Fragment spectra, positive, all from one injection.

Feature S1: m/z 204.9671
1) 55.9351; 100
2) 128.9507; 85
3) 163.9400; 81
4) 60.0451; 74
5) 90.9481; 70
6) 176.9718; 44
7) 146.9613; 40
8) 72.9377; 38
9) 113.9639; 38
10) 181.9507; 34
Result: Probably not a sample metabolite as such: iron adduct ion, FeC4H7NO5+. It comes off at 6.8 min.

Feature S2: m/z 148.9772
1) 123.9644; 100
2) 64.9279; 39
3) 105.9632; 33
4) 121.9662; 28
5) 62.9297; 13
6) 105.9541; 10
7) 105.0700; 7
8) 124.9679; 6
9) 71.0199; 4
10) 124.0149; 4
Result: Reads as inorganic or metal-containing ion. It comes off at 6.8 min.

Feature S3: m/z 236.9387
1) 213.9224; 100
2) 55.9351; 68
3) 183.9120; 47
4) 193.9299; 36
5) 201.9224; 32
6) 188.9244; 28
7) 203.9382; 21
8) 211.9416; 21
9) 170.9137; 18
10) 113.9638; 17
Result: Reads as inorganic or metal-containing ion. It comes off at 6.8 min.

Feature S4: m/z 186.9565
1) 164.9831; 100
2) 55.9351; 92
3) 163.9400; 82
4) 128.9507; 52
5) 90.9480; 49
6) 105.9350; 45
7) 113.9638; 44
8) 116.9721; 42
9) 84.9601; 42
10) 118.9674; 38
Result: Reads as inorganic or metal-containing ion. It comes off at 6.8 min.

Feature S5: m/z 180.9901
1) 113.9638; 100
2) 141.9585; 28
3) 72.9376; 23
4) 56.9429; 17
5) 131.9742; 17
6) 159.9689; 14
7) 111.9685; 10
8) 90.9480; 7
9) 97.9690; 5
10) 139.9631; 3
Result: Reads as inorganic or metal-containing ion. It comes off at 6.8 min.

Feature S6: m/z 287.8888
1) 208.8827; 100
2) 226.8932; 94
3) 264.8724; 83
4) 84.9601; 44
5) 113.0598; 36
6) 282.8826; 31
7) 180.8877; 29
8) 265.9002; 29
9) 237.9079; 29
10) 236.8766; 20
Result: Reads as inorganic or metal-containing ion. It comes off at 6.8 min.

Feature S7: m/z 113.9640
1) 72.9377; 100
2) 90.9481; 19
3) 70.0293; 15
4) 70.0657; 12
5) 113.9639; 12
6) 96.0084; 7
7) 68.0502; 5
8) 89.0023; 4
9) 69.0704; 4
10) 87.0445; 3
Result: Probably not a sample metabolite as such: iron adduct ion, FeC2H4NO+. This scan alone may not settle the call. It comes off at 6.8 min.

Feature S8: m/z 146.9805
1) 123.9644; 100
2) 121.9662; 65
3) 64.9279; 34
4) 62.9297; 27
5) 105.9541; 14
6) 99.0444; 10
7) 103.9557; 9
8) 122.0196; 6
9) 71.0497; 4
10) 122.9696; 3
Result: Reads as inorganic or metal-containing ion. It comes off at 6.8 min.

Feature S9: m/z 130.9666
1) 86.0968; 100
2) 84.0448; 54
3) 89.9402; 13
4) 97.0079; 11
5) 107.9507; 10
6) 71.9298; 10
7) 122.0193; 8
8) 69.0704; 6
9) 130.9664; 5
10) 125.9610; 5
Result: Not annotated. It comes off at 6.8 min.

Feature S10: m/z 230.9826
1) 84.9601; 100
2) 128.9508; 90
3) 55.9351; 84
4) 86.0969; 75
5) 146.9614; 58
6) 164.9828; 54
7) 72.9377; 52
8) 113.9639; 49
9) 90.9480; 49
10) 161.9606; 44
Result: Probably not a sample metabolite as such: iron adduct ion, FeC6H9NO5+. This scan alone may not settle the call. It comes off at 6.8 min.

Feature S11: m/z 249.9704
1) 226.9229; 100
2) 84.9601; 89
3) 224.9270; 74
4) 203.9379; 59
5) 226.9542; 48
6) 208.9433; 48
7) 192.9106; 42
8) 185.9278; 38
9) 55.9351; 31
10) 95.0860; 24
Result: Reads as inorganic or metal-containing ion. It comes off at 6.8 min.

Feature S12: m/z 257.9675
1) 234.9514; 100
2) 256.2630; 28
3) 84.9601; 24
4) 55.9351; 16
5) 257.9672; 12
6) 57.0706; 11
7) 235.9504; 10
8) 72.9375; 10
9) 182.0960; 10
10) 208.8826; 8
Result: Reads as inorganic or metal-containing ion. This scan alone may not settle the call. It comes off at 6.8 min.

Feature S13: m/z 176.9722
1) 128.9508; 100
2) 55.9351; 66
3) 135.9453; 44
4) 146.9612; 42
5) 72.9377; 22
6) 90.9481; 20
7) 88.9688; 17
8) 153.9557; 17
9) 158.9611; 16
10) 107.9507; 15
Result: Reads as inorganic or metal-containing ion. It comes off at 6.8 min.

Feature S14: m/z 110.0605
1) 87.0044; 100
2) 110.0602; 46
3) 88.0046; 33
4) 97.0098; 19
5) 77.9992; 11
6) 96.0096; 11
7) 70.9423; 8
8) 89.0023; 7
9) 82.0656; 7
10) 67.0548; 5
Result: Tentative composition C6H8NO+. Possibly formed in the source. Some main peaks are unassigned, so the spectrum may be mixed. It comes off at 6.8 min.

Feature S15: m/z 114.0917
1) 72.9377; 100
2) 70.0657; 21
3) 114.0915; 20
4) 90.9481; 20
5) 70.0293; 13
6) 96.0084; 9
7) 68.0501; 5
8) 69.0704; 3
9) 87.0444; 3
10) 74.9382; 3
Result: Ion C6H12NO+, likely [M+H]+ of C6H11NO; structure open. Some main peaks are unassigned, so the spectrum may be mixed. It comes off at 6.8 min.

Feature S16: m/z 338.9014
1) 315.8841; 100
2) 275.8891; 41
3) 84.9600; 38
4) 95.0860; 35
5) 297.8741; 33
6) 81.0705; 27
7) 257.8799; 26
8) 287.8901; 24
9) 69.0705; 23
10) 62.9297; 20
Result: Reads as inorganic or metal-containing ion. It comes off at 6.9 min.

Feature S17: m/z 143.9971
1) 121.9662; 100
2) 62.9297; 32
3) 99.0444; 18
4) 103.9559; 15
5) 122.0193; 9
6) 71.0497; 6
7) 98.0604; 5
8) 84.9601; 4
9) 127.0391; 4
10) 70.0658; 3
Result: Reads as inorganic or metal-containing ion. This scan alone may not settle the call. It comes off at 6.9 min.

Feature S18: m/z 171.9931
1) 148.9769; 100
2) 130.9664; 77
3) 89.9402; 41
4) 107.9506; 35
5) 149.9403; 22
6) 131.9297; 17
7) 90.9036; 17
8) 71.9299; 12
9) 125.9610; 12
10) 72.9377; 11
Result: Reads as inorganic or metal-containing ion. It comes off at 6.9 min.

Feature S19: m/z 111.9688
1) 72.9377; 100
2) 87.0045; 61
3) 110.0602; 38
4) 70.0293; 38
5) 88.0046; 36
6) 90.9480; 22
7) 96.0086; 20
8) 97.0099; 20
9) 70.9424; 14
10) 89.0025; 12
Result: Not annotated. It comes off at 6.9 min.

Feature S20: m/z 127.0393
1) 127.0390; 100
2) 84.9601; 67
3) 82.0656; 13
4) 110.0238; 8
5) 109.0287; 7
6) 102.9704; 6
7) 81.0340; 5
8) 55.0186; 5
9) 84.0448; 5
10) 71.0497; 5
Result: Tentative composition C6H7O3+. This scan alone may not settle the call. It comes off at 6.9 min.

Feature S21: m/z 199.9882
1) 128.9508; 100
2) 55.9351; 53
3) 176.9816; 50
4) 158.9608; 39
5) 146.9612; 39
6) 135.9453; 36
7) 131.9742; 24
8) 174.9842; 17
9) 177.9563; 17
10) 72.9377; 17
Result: Reads as inorganic or metal-containing ion. It comes off at 6.9 min.

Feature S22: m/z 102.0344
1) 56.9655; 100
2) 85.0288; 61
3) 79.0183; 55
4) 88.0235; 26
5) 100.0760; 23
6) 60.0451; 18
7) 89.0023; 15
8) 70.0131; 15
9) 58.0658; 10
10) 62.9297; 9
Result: Not annotated. It comes off at 6.9 min.

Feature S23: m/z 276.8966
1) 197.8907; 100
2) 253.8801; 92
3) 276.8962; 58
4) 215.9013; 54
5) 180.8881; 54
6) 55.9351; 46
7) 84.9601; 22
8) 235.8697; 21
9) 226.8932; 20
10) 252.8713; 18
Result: Reads as inorganic or metal-containing ion. It comes off at 6.9 min.

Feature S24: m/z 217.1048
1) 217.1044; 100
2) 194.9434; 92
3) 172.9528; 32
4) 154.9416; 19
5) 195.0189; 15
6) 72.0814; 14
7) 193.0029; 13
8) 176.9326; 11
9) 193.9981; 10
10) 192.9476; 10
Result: Reads as inorganic or metal-containing ion. This scan alone may not settle the call. It comes off at 6.9 min.

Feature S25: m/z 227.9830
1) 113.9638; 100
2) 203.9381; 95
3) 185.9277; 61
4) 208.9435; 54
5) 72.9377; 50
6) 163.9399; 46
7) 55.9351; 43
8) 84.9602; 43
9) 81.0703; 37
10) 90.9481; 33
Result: Reads as inorganic or metal-containing ion. This scan alone may not settle the call. It comes off at 6.9 min.

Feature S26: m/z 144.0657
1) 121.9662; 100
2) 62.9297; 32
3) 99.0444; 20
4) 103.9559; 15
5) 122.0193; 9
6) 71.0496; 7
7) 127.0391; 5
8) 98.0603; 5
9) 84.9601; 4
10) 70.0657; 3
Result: Ion formula C6H10NO3+; adduct and structure open. This scan alone may not settle the call. Some main peaks are unassigned, so the spectrum may be mixed. It comes off at 6.9 min.

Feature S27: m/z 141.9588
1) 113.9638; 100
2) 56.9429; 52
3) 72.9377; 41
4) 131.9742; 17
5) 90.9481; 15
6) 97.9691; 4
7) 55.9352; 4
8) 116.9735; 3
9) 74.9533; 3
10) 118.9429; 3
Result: Reads as inorganic or metal-containing ion. It comes off at 6.9 min.

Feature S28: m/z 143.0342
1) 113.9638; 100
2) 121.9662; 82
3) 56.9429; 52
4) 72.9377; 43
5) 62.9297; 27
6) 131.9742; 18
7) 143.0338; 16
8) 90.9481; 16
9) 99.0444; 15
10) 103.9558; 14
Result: Ion formula C6H7O4+; adduct and structure open. This scan alone may not settle the call. Some main peaks are unassigned, so the spectrum may be mixed. It comes off at 6.9 min.

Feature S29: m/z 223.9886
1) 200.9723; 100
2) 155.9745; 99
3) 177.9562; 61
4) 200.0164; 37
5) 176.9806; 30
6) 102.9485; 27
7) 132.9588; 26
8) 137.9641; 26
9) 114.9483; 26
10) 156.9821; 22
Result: Reads as inorganic or metal-containing ion. It comes off at 6.9 min.

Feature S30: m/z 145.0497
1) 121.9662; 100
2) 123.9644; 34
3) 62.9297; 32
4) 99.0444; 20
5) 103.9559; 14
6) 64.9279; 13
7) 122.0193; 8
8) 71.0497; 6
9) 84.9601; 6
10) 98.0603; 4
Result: Ion formula C6H9O4+; adduct and structure open. Some main peaks are unassigned, so the spectrum may be mixed. It comes off at 6.9 min.

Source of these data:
MS platform: Q Exactive Plus
Run type: pooled QC
Method: C8 column, positive mode, Q Exactive Plus
Project: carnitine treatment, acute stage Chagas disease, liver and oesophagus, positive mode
